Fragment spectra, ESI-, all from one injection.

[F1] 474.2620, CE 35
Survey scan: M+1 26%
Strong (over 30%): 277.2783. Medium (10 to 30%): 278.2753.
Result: A weak lead: LPE 18:3, C23H42NO7P, [M-H]-. This scan alone may not settle the call. (p = 0.67). tR 73.6 min.

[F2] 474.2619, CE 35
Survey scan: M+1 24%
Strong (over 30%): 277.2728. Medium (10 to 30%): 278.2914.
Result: Best ion formula, uncertain: C23H41NO7P-. This scan alone may not settle the call. tR 73.7 min.

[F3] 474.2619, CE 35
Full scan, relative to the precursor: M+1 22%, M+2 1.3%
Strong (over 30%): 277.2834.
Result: Best ion formula, uncertain: C23H41NO7P-. This scan alone may not settle the call. tR 74.8 min.

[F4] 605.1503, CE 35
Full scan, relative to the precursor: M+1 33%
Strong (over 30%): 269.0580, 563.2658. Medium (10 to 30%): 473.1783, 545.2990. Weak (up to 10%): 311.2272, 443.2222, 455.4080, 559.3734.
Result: Best ion formula, uncertain: C28H29O15-. This scan alone may not settle the call. Some main peaks are unassigned, so the spectrum may be mixed. tR 76.8 min.

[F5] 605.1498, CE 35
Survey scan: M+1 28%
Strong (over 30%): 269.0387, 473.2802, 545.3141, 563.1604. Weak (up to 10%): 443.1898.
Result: Best ion formula, uncertain: C28H29O15-. Some main peaks are unassigned, so the spectrum may be mixed. tR 74.7 min.

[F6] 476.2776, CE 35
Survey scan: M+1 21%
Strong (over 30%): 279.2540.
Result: Best ion formula, uncertain: C23H43NO7P-. This scan alone may not settle the call. tR 78.7 min.

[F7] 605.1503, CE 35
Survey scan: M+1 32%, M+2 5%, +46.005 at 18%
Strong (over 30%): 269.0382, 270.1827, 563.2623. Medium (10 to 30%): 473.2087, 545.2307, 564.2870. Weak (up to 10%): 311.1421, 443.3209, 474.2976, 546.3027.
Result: Best ion formula, uncertain: C28H29O15-. This scan alone may not settle the call. tR 70.4 min.

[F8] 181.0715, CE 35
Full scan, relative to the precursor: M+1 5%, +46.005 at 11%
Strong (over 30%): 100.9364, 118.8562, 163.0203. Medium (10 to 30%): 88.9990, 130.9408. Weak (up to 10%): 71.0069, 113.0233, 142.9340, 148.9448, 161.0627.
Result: Best ion formula, uncertain: C6H13O6-. This scan alone may not settle the call. Some main peaks are unassigned, so the spectrum may be mixed. tR 74.1 min.

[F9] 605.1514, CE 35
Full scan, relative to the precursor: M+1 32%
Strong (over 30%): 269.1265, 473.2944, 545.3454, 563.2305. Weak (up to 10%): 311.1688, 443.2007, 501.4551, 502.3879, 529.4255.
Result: Best ion formula, uncertain: C28H29O15-. This scan alone may not settle the call. Some main peaks are unassigned, so the spectrum may be mixed. tR 78.1 min.

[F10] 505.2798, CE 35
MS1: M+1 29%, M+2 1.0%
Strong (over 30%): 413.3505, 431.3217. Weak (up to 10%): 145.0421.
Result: Best ion formula, uncertain: C28H41O8-. This scan alone may not settle the call. Some main peaks are unassigned, so the spectrum may be mixed. tR 77.1 min.

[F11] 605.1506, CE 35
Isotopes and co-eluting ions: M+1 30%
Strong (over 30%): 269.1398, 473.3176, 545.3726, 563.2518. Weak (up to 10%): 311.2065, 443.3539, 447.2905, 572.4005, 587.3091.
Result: Best ion formula, uncertain: C28H29O15-. Some main peaks are unassigned, so the spectrum may be mixed. tR 75.2 min.

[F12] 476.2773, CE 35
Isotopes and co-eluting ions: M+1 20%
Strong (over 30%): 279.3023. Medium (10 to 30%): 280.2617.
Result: The ion is C23H43NO7P-. This scan alone may not settle the call. Some main peaks are unassigned, so the spectrum may be mixed. tR 78.3 min.

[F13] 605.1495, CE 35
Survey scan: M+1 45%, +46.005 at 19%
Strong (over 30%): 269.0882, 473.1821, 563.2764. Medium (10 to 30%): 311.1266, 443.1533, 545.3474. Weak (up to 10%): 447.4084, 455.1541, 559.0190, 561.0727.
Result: Likely formula C28H30O15 ([M-H]-, ion C28H29O15-). This scan alone may not settle the call. (p = 0.89). tR 77.6 min.
Assigned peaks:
m/z 269.0882 C9H17O9-
m/z 473.1821 C25H29O9- loss of C3O6

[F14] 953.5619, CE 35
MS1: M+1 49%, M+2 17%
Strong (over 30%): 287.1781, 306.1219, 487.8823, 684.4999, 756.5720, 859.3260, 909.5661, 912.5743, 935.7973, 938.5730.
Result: Best ion formula, uncertain: C46H87N2O14P2-. This ion alone may not settle the call. Some main peaks are unassigned, so the spectrum may be mixed. tR 78.4 min.

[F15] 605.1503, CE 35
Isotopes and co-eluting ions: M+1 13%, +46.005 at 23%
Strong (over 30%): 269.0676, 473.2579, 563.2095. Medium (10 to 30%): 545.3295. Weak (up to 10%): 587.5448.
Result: Best ion formula, uncertain: C28H29O15-. Some main peaks are unassigned, so the spectrum may be mixed. tR 71.8 min.

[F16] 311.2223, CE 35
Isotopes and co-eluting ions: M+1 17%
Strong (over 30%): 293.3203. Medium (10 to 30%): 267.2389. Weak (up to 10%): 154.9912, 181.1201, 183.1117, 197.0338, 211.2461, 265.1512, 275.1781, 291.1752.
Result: Best ion formula, uncertain: C18H31O4-. This scan alone may not settle the call. Some main peaks are unassigned, so the spectrum may be mixed. tR 77.8 min.

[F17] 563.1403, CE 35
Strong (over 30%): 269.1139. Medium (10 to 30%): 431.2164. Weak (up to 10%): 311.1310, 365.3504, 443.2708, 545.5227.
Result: Best ion formula, uncertain: C26H27O14-. This scan alone may not settle the call. Some main peaks are unassigned, so the spectrum may be mixed. The spectrum may be mixed. tR 72.0 min.

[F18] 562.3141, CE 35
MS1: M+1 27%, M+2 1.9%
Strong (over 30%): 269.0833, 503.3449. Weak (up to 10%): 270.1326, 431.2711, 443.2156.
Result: Best ion formula, uncertain: C27H49NO9P-. This scan alone may not settle the call. tR 76.6 min.

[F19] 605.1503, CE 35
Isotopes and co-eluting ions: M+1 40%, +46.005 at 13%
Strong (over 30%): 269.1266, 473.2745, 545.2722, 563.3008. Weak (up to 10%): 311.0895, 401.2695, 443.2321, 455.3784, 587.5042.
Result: Best ion formula, uncertain: C28H29O15-. This scan alone may not settle the call. Some main peaks are unassigned, so the spectrum may be mixed. tR 71.4 min.

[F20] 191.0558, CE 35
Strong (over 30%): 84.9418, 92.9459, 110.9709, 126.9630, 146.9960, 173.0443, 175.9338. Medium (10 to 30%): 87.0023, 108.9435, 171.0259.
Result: Best ion formula, uncertain: C7H11O6-. Some main peaks are unassigned, so the spectrum may be mixed. tR 71.2 min.

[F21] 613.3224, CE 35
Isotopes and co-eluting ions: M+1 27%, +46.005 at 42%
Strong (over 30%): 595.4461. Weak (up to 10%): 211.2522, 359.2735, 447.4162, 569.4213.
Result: Best ion formula, uncertain: C31H49O12-. This scan alone may not settle the call. Some main peaks are unassigned, so the spectrum may be mixed. tR 69.5 min.

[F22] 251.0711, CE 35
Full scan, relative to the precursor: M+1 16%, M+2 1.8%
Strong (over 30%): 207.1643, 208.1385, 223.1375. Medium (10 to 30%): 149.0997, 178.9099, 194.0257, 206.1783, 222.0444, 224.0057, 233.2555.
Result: Best ion formula, uncertain: C16H11O3-. This scan alone may not settle the call. tR 73.8 min.

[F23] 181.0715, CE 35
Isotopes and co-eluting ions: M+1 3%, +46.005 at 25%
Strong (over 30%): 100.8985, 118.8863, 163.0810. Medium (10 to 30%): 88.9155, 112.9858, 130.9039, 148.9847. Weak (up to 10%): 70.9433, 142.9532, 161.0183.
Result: Best ion formula, uncertain: C6H13O6-. Some main peaks are unassigned, so the spectrum may be mixed. tR 69.6 min.

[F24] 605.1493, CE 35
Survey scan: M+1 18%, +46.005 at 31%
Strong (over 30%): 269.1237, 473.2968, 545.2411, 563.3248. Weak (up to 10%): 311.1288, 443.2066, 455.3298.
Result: The ion is C28H29O15-. This scan alone may not settle the call. Some main peaks are unassigned, so the spectrum may be mixed. tR 78.5 min.

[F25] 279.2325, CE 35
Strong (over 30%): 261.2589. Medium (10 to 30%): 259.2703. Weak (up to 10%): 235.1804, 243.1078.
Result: Best ion formula, uncertain: C18H31O2-. Some main peaks are unassigned, so the spectrum may be mixed. tR 78.4 min.

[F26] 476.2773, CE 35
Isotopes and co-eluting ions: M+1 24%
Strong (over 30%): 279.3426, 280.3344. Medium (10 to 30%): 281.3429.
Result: The ion is C23H43NO7P-. This scan alone may not settle the call. Some main peaks are unassigned, so the spectrum may be mixed. tR 78.4 min.

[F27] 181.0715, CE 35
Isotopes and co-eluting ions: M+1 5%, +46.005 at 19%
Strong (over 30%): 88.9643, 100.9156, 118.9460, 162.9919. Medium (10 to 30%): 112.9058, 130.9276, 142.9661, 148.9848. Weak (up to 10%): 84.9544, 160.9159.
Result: Best ion formula, uncertain: C6H13O6-. Some main peaks are unassigned, so the spectrum may be mixed. tR 71.9 min.

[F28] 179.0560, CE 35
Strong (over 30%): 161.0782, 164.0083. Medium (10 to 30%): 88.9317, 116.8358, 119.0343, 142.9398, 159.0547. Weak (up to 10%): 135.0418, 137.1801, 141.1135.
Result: Best ion formula, uncertain: C6H11O6-. Some main peaks are unassigned, so the spectrum may be mixed. The spectrum may be mixed. tR 70.5 min.

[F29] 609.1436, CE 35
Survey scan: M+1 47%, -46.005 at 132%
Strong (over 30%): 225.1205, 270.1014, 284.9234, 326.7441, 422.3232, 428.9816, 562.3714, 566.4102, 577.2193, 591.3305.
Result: Best ion formula, uncertain: C27H29O16-. This scan alone may not settle the call. Some main peaks are unassigned, so the spectrum may be mixed. tR 69.4 min.

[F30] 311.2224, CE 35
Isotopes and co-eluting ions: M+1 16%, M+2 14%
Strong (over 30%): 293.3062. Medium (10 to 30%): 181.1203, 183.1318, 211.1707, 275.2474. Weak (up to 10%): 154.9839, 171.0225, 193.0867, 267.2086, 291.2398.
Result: Best ion formula, uncertain: C18H31O4-. Some main peaks are unassigned, so the spectrum may be mixed. tR 74.7 min.

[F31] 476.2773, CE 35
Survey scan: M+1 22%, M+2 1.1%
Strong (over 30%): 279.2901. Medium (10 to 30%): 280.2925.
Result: The ion is C23H43NO7P-. This scan alone may not settle the call. tR 78.3 min.

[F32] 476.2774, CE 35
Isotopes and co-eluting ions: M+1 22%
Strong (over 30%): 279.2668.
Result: Best ion formula, uncertain: C23H43NO7P-. This scan alone may not settle the call. tR 78.7 min.

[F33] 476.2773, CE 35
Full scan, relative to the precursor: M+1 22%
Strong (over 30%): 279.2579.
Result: A weak lead: LPE 18:2, C23H44NO7P, [M-H]-. This scan alone may not settle the call. (p = 0.67). tR 78.2 min.

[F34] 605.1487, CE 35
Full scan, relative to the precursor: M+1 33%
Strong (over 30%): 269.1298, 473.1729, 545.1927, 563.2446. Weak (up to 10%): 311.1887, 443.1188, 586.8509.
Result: Best ion formula, uncertain: C28H29O15-. This scan alone may not settle the call. Some main peaks are unassigned, so the spectrum may be mixed. tR 72.3 min.

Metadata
Listed for the study as a whole: Petroselinum crispum, blank sample
Mass spectrometer: LTQ-FT (Thermo Fisher Scientific)
Sample metadata: organism: Petroselinum crispum; tissue: shoot; treatment: cultivation shelf grown
Title: LC-MS analysis of parsley
Repository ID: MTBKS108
